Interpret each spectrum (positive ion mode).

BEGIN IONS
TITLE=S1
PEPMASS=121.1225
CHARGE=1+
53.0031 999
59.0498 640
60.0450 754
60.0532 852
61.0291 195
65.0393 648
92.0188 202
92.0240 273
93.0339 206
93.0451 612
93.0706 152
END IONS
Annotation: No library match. Formula: undetermined. Eluted at 436 s.

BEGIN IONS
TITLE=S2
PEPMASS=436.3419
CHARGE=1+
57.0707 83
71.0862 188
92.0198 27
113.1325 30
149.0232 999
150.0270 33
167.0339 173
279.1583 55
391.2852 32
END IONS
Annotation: C26H46NO4+; most likely C26H42O4 as [M+NH4]+. No structure assigned. Likely class: Benzene and substituted derivatives. Estimated probability 0.92. Eluted at 434 s.
Peak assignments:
- m/z 57.0707 C4H9+
- m/z 71.0862 C5H11+
- m/z 149.0232 C8H5O3+
- m/z 167.0339 C8H7O4+
Possible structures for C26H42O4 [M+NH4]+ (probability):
- Dinonyl phthalate, CCCCCCCCCOC(=O)c1ccccc1C(=O)OCCCCCCCCC: 0.11
- Octyl decyl phthalate, CCCCCCCCCCOC(=O)c1ccccc1C(=O)OCCCCCCCC: 0.05
- 1-O-heptyl 2-O-undecyl benzene-1,2-dicarboxylate, CCCCCCCCCCCOC(=O)c1ccccc1C(=O)OCCCCCCC: 0.04
- bis(2-ethylheptyl) benzene-1,2-dicarboxylate, CCCCCC(CC)COC(=O)c1ccccc1C(=O)OCC(CC)CCCCC: 0.03
- other: 0.77

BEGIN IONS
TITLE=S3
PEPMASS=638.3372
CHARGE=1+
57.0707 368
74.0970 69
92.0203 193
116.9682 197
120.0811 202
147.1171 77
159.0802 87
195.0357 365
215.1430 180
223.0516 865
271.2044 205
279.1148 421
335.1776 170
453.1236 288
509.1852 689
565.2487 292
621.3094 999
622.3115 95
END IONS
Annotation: The ion is C33H54NO7P2+. Estimated probability 0.90. Eluted at 435 s.
Peak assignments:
- m/z 57.0707 C4H9+
- m/z 147.1171 C11H15+
- m/z 159.0802 C11H11O+
- m/z 215.1430 C15H19O+
- m/z 223.0516 C11H12O3P+
- m/z 279.1148 C15H20O3P+
- m/z 335.1776 C19H28O3P+
- m/z 453.1236 C21H27O7P2+
- m/z 509.1852 C25H35O7P2+
- m/z 565.2487 C29H43O7P2+

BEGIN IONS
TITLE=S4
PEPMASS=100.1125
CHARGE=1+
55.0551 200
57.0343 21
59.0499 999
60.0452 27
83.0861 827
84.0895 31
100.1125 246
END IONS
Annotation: The ion is C6H14N+. Estimated probability 0.97. Eluted at 438 s.
Peak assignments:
- m/z 55.0551 C4H7+
- m/z 83.0861 C6H11+
- m/z 100.1125 C6H14N+ (precursor)

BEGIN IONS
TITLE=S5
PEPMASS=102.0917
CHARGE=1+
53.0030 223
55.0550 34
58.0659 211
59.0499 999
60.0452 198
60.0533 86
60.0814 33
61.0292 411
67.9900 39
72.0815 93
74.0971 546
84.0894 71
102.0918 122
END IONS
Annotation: Tentative composition C5H12NO+. Estimated probability 0.90. Eluted at 428 s.
Peak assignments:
- m/z 58.0659 C3H8N+
- m/z 59.0499 C3H7O+
- m/z 60.0452 C2H6NO+
- m/z 72.0815 C4H10N+
- m/z 74.0971 C4H12N+
- m/z 102.0918 C5H12NO+ (precursor)

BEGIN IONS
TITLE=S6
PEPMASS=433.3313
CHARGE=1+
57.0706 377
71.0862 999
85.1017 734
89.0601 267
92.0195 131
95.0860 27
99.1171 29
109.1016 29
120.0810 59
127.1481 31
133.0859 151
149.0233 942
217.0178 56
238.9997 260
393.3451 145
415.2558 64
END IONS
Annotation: C27H45O4+; most likely C27H44O4 as [M+H]+. No structure assigned. Likely class: Benzene and substituted derivatives. Estimated probability 0.89. Eluted at 439 s.
Peak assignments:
- m/z 57.0706 C4H9+
- m/z 71.0862 C5H11+
- m/z 85.1017 C6H13+
- m/z 149.0233 C8H5O3+
Possible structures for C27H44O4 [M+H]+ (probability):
- CC(C)CCCCCCCOC(=O)c1ccccc1C(=O)OCCCCCCC(C)C: 0.14
- 2-O-decyl 1-O-nonyl benzene-1,2-dicarboxylate, CCCCCCCCCCOC(=O)c1ccccc1C(=O)OCCCCCCCCC: 0.09
- other: 0.77

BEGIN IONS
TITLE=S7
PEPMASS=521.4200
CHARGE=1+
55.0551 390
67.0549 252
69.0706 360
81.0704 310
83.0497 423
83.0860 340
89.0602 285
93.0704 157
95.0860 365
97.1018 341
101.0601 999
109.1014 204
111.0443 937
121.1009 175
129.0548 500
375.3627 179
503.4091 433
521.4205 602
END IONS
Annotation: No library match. Formula: undetermined. Neutral losses: C6H10O4 to 375.3627. By mass alone: 129.0548 C6H9O3+, 111.0443 C6H7O2+, 109.1014 C8H13+, 101.0601 C5H9O2+, 97.1018 C7H13+, 95.0860 C7H11+, 93.0704 C7H9+, 89.0602 C4H9O2+, 83.0860 C6H11+, 83.0497 C5H7O+, 81.0704 C6H9+, 67.0549 C5H7+. Commonly read as 89.0602 (polyethylene glycol unit), though other structures fit. Eluted at 434 s.

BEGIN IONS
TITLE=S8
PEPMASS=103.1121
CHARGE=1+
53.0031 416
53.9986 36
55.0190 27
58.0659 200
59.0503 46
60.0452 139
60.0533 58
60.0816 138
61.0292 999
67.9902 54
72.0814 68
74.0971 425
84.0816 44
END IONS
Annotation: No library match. Formula: undetermined. By mass alone: 74.0971 C4H12N+, 72.0814 C4H10N+. Eluted at 438 s.

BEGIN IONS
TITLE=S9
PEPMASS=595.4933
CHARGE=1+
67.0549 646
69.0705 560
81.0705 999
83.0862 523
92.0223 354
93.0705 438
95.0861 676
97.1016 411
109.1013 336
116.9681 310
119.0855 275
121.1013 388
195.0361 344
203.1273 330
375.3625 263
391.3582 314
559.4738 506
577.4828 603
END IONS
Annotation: Tentative composition C36H67O6+. Estimated probability 0.88. Eluted at 435 s.
Peak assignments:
- m/z 67.0549 C5H7+
- m/z 69.0705 C5H9+
- m/z 81.0705 C6H9+
- m/z 83.0862 C6H11+
- m/z 93.0705 C7H9+
- m/z 95.0861 C7H11+
- m/z 97.1016 C7H13+
- m/z 109.1013 C8H13+
- m/z 119.0855 C9H11+
- m/z 121.1013 C9H13+
- m/z 375.3625 C26H47O+
- m/z 391.3582 C26H47O2+
- m/z 559.4738 C36H63O4+
- m/z 577.4828 C36H65O5+

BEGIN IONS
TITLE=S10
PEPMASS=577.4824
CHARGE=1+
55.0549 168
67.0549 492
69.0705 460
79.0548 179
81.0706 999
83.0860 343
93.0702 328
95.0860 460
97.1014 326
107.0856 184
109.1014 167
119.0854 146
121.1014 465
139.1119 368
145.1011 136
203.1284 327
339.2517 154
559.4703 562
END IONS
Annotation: Tentatively the lipid FA 36:3;O4 (C36H66O6, [M+H-H2O]+). Estimated probability 0.64. Eluted at 437 s.
Peak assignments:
- m/z 55.0549 C4H7+
- m/z 67.0549 C5H7+
- m/z 69.0705 C5H9+
- m/z 79.0548 C6H7+
- m/z 81.0706 C6H9+
- m/z 83.0860 C6H11+
- m/z 93.0702 C7H9+
- m/z 95.0860 C7H11+
- m/z 97.1014 C7H13+
- m/z 107.0856 C8H11+
- m/z 109.1014 C8H13+
- m/z 119.0854 C9H11+
- m/z 121.1014 C9H13+
- m/z 139.1119 C9H15O+
- m/z 145.1011 C11H13+
- m/z 203.1284 C10H19O4+

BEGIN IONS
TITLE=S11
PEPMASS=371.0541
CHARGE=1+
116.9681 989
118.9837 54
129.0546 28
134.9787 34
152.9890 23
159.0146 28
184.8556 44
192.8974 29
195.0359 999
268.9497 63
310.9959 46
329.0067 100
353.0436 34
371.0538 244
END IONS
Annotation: Likely metal adduct ion. Estimated probability 0.78. Eluted at 433 s.

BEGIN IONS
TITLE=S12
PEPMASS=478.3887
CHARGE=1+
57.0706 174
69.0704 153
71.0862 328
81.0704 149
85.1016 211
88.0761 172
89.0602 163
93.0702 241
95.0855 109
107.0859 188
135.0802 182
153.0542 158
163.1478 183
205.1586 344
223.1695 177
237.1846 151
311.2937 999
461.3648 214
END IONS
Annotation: C29H52NO4+; most likely C29H48O4 as [M+NH4]+. No structure assigned. Estimated probability 0.73. Eluted at 433 s.
Peak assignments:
- m/z 57.0706 C4H9+
- m/z 69.0704 C5H9+
- m/z 71.0862 C5H11+
- m/z 81.0704 C6H9+
- m/z 85.1016 C6H13+
- m/z 93.0702 C7H9+
- m/z 95.0855 C7H11+
- m/z 107.0859 C8H11+
- m/z 135.0802 C9H11O+
- m/z 153.0542 C8H9O3+
- m/z 163.1478 C12H19+
- m/z 205.1586 C14H21O+
- m/z 223.1695 C14H23O2+
- m/z 237.1846 C15H25O2+
- m/z 461.3648 C29H49O4+

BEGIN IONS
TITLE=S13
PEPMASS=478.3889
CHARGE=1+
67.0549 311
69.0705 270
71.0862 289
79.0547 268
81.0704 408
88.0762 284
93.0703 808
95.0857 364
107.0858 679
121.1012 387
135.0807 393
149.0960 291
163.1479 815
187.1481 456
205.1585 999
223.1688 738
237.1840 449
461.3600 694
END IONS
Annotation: Tentative composition C29H52NO4+. Estimated probability 0.52. Eluted at 442 s.
Peak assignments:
- m/z 67.0549 C5H7+
- m/z 69.0705 C5H9+
- m/z 71.0862 C5H11+
- m/z 79.0547 C6H7+
- m/z 81.0704 C6H9+
- m/z 93.0703 C7H9+
- m/z 95.0857 C7H11+
- m/z 107.0858 C8H11+
- m/z 121.1012 C9H13+
- m/z 135.0807 C9H11O+
- m/z 149.0960 C10H13O+
- m/z 163.1479 C12H19+
- m/z 187.1481 C14H19+
- m/z 205.1585 C14H21O+

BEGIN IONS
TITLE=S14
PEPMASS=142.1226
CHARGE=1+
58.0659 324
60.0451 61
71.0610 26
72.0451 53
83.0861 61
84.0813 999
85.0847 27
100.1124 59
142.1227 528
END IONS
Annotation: C8H16NO+; most likely C8H15NO as [M+H]+. No structure assigned. Estimated probability 0.72. Eluted at 438 s.
Peak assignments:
- m/z 58.0659 C3H8N+
- m/z 60.0451 C2H6NO+
- m/z 72.0451 C3H6NO+
- m/z 83.0861 C6H11+
- m/z 84.0813 C5H10N+
- m/z 100.1124 C6H14N+
- m/z 142.1227 C8H16NO+ (precursor)

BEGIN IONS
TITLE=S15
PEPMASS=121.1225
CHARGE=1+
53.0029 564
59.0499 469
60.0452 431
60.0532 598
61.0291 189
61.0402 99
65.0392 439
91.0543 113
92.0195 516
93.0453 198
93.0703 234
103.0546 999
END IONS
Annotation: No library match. Formula: undetermined. Eluted at 427 s.

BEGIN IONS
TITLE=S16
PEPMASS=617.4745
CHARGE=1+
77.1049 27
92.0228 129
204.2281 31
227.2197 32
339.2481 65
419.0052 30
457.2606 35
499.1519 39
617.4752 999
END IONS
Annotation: Tentative composition C36H66NaO6+. A better scan would help confirm this. Eluted at 437 s.

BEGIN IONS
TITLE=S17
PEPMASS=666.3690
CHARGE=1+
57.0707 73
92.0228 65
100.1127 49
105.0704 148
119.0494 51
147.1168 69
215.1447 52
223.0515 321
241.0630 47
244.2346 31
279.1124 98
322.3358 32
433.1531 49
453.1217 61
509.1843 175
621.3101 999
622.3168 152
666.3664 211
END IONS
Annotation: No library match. Formula: undetermined. By mass alone: 147.1168 C11H15+, 105.0704 C8H9+. Eluted at 435 s.

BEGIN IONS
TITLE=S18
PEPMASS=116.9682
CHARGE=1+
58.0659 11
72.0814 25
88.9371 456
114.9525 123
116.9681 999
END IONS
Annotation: Likely inorganic or metal-containing ion. Estimated probability 0.80. Eluted at 430 s.

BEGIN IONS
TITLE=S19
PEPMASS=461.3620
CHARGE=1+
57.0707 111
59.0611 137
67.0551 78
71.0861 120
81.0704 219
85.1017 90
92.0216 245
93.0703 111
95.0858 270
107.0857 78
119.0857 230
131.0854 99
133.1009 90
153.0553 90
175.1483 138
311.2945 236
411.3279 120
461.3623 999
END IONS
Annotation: Tentative composition C29H49O4+. Estimated probability 0.59. Eluted at 432 s.
Peak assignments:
- m/z 57.0707 C4H9+
- m/z 67.0551 C5H7+
- m/z 71.0861 C5H11+
- m/z 81.0704 C6H9+
- m/z 85.1017 C6H13+
- m/z 93.0703 C7H9+
- m/z 95.0858 C7H11+
- m/z 107.0857 C8H11+
- m/z 119.0857 C9H11+
- m/z 131.0854 C10H11+
- m/z 133.1009 C10H13+
- m/z 153.0553 C8H9O3+
- m/z 175.1483 C13H19+
- m/z 311.2945 C20H39O2+
- m/z 411.3279 C28H43O2+
- m/z 461.3623 C29H49O4+ (precursor)

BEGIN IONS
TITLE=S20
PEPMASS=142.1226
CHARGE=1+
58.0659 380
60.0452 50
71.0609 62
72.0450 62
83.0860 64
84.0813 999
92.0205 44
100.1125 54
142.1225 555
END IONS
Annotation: C8H16NO+; most likely C8H15NO as [M+H]+. No structure assigned. Estimated probability 0.72. Eluted at 429 s.
Peak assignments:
- m/z 58.0659 C3H8N+
- m/z 60.0452 C2H6NO+
- m/z 72.0450 C3H6NO+
- m/z 83.0860 C6H11+
- m/z 84.0813 C5H10N+
- m/z 100.1125 C6H14N+
- m/z 142.1225 C8H16NO+ (precursor)

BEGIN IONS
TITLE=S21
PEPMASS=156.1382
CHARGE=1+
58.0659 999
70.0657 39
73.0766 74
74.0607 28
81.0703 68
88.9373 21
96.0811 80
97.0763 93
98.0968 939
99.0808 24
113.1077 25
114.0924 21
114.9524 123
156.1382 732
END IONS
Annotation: Tentatively Triacetonamine, CC1(C)CC(=O)CC(C)(C)N1 (C9H17NO, [M+H]+). Estimated probability 0.66. Eluted at 430 s.
Peak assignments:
- m/z 58.0659 C3H8N+
- m/z 81.0703 C6H9+
- m/z 96.0811 C6H10N+
- m/z 98.0968 C6H12N+
- m/z 156.1382 C9H18NO+ (precursor)
Possible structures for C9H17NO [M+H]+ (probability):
- Triacetonamine, CC1(C)CC(=O)CC(C)(C)N1: 0.66
- other: 0.34

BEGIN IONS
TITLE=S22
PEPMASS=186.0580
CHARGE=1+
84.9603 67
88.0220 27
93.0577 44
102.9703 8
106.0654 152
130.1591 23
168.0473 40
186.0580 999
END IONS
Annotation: Tentative composition C8H12NO2S+. Estimated probability 0.62. Eluted at 441 s.
Peak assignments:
- m/z 88.0220 C3H6NS+
- m/z 93.0577 C6H7N+•
- m/z 106.0654 C7H8N+
- m/z 168.0473 C8H10NOS+
- m/z 186.0580 C8H12NO2S+ (precursor)

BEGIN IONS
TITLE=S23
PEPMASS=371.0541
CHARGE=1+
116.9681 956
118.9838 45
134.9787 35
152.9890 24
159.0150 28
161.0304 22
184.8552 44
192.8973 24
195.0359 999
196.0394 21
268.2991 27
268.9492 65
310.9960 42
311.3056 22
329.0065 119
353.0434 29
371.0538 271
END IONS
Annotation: Likely metal adduct ion. Estimated probability 0.78. Eluted at 442 s.

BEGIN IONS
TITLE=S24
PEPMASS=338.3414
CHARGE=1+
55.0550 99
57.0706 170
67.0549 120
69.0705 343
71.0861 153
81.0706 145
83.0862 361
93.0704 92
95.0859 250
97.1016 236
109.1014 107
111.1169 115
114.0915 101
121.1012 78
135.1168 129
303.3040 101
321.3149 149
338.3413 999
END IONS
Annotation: C22H44NO+; most likely C22H43NO as [M+H]+. No structure assigned. Estimated probability 0.93. Eluted at 427 s.
Peak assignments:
- m/z 55.0550 C4H7+
- m/z 57.0706 C4H9+
- m/z 67.0549 C5H7+
- m/z 69.0705 C5H9+
- m/z 71.0861 C5H11+
- m/z 81.0706 C6H9+
- m/z 83.0862 C6H11+
- m/z 93.0704 C7H9+
- m/z 95.0859 C7H11+
- m/z 97.1016 C7H13+
- m/z 109.1014 C8H13+
- m/z 111.1169 C8H15+
- m/z 114.0915 C6H12NO+
- m/z 121.1012 C9H13+
- m/z 135.1168 C10H15+
- m/z 338.3413 C22H44NO+ (precursor)

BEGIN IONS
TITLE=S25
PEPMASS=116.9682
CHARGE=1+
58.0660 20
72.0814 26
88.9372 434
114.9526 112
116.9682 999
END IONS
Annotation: Likely inorganic or metal-containing ion. Estimated probability 0.80. Eluted at 439 s.

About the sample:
Species: Homo sapiens
Instrument: Q-Exactive MS
Study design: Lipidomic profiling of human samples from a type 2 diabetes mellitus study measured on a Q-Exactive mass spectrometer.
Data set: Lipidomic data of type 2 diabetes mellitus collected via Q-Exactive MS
Tags: metabolomics
Repository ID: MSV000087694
